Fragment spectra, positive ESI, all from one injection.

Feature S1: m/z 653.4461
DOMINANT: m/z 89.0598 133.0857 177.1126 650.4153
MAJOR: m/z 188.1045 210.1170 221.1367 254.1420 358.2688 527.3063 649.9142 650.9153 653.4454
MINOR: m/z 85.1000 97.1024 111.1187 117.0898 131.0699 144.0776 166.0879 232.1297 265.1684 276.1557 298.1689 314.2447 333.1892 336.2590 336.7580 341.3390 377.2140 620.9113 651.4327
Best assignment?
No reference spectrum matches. No formula scored well. Small ions: 133.0857 C6H13O3+, 131.0699 C6H11O3+, 89.0598 C4H9O2+. Possible markers: 133.0857 (polyethylene glycol unit), 89.0598 (polyethylene glycol unit). tR 479 s.

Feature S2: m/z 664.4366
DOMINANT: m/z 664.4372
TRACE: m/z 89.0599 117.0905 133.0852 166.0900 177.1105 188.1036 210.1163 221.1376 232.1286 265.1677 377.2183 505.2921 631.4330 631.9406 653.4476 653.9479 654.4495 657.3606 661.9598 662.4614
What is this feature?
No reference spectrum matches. No formula scored well. Small ions: 117.0905 C6H13O2+, 89.0599 C4H9O2+. Possible markers: 89.0599 (polyethylene glycol unit). tR 479 s.

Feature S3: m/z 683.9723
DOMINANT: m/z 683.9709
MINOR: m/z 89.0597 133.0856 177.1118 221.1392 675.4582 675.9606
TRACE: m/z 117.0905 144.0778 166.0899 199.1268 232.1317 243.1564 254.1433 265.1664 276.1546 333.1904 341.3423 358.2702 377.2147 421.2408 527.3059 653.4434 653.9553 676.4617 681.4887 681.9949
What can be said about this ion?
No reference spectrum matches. No formula scored well. Small ions: 133.0856 C6H13O3+, 89.0597 C4H9O2+. Possible markers: 133.0856 (polyethylene glycol unit), 89.0597 (polyethylene glycol unit). tR 477 s.

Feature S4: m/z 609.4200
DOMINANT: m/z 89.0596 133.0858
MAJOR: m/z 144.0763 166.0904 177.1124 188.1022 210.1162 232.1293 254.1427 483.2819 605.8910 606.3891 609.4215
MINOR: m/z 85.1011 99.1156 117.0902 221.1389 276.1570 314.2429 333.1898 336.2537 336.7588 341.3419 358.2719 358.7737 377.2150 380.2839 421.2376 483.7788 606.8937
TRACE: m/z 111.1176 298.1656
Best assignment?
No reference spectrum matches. No formula scored well. Small ions: 144.0763 C5H10N3O2+, 133.0858 C6H13O3+, 89.0596 C4H9O2+, 85.1011 C6H13+. Possible markers: 133.0858 (polyethylene glycol unit), 89.0596 (polyethylene glycol unit). tR 480 s.

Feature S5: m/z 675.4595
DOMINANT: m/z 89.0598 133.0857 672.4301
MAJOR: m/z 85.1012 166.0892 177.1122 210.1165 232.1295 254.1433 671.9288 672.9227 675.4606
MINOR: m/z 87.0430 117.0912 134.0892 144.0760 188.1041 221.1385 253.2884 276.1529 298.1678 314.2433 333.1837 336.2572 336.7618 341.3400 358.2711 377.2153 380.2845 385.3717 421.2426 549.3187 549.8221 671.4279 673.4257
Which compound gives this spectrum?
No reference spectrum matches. No formula scored well. Small ions: 133.0857 C6H13O3+, 117.0912 C6H13O2+, 89.0598 C4H9O2+, 85.1012 C6H13+. Possible markers: 133.0857 (polyethylene glycol unit), 89.0598 (polyethylene glycol unit). tR 477 s.

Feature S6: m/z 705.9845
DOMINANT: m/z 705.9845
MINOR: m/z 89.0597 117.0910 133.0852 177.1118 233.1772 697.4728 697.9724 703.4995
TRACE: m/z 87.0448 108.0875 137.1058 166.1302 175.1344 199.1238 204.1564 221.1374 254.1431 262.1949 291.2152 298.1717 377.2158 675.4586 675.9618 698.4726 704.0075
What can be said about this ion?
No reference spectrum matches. No formula scored well. Small ions: 117.0910 C6H13O2+, 89.0597 C4H9O2+. Possible markers: 89.0597 (polyethylene glycol unit). tR 476 s.

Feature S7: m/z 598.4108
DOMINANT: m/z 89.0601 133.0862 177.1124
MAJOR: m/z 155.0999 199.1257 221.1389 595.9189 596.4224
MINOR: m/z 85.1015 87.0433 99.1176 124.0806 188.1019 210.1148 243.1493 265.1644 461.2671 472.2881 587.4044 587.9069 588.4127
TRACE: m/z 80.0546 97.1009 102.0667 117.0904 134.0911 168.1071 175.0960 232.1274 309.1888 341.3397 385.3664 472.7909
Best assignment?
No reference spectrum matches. No formula scored well. Small ions: 133.0862 C6H13O3+, 97.1009 C7H13+, 89.0601 C4H9O2+, 85.1015 C6H13+. Possible markers: 133.0862 (polyethylene glycol unit), 89.0601 (polyethylene glycol unit). tR 481 s.

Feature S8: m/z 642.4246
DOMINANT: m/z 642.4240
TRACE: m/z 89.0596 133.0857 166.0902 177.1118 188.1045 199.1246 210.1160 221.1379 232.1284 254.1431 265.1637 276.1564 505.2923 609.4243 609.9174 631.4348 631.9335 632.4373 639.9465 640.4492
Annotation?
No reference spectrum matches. No formula scored well. Small ions: 133.0857 C6H13O3+, 89.0596 C4H9O2+. Possible markers: 133.0857 (polyethylene glycol unit), 89.0596 (polyethylene glycol unit). tR 479 s.

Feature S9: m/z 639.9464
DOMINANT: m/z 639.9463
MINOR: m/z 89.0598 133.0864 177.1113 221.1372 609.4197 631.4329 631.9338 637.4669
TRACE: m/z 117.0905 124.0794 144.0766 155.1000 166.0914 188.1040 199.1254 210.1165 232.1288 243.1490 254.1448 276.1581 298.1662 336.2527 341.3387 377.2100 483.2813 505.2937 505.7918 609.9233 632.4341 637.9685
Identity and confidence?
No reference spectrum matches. No formula scored well. Small ions: 144.0766 C5H10N3O2+, 117.0905 C6H13O2+, 89.0598 C4H9O2+. Possible markers: 89.0598 (polyethylene glycol unit). tR 480 s.

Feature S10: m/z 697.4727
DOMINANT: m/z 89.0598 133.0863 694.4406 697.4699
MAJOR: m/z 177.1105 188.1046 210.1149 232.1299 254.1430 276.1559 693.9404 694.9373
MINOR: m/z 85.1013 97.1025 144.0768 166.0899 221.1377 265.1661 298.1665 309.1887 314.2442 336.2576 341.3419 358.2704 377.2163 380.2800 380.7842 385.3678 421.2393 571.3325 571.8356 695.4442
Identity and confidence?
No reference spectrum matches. No formula scored well. Small ions: 144.0768 C5H10N3O2+, 133.0863 C6H13O3+, 89.0598 C4H9O2+, 85.1013 C6H13+. Possible markers: 133.0863 (polyethylene glycol unit), 89.0598 (polyethylene glycol unit). tR 476 s.

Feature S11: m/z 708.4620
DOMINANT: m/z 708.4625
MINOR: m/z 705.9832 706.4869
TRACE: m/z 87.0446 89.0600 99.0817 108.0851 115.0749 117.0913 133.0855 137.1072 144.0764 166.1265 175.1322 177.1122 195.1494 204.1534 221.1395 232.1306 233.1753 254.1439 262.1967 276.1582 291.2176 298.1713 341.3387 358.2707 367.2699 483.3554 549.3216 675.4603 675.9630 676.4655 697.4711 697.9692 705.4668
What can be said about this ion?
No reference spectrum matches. No formula scored well. Small ions: 144.0764 C5H10N3O2+, 137.1072 C8H13N2+, 133.0855 C6H13O3+, 117.0913 C6H13O2+, 115.0749 C6H11O2+, 89.0600 C4H9O2+. Possible markers: 133.0855 (polyethylene glycol unit), 89.0600 (polyethylene glycol unit). tR 477 s.

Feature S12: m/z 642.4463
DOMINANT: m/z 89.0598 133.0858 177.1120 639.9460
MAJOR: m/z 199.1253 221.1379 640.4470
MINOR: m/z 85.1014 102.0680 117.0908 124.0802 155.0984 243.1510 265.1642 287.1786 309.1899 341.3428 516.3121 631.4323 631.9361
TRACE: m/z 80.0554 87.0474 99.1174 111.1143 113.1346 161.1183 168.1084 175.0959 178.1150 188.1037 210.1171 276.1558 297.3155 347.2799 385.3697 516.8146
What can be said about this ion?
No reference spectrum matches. No formula scored well. Small ions: 133.0858 C6H13O3+, 117.0908 C6H13O2+, 89.0598 C4H9O2+, 85.1014 C6H13+. Possible markers: 133.0858 (polyethylene glycol unit), 89.0598 (polyethylene glycol unit). tR 478 s.

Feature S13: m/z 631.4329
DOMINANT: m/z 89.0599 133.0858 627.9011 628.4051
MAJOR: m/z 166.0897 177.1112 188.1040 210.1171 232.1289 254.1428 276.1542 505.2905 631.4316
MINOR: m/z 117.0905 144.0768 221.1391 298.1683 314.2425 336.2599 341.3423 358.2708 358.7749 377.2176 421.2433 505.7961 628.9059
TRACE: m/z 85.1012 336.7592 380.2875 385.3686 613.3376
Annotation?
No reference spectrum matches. No formula scored well. Small ions: 144.0768 C5H10N3O2+, 133.0858 C6H13O3+, 117.0905 C6H13O2+, 89.0599 C4H9O2+, 85.1012 C6H13+. Possible markers: 133.0858 (polyethylene glycol unit), 89.0599 (polyethylene glycol unit). tR 479 s.

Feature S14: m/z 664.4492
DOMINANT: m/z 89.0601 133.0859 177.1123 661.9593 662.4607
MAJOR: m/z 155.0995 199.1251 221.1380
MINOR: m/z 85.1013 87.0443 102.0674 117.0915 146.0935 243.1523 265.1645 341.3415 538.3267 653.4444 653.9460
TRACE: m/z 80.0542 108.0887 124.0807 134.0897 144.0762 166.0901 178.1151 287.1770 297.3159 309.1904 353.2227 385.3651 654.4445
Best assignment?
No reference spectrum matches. No formula scored well. Small ions: 133.0859 C6H13O3+, 117.0915 C6H13O2+, 89.0601 C4H9O2+, 87.0443 C4H7O2+, 85.1013 C6H13+. Possible markers: 133.0859 (polyethylene glycol unit), 89.0601 (polyethylene glycol unit). tR 477 s.

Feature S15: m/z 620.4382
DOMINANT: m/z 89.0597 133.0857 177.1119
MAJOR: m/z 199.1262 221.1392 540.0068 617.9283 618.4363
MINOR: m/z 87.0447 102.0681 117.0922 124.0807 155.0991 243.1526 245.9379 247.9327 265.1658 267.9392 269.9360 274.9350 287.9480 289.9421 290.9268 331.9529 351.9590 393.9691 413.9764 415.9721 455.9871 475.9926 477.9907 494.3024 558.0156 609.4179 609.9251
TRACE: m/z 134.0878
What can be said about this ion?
Best ion formula, uncertain: C32H62NO10+. The call may need more than this one scan. tR 479 s.
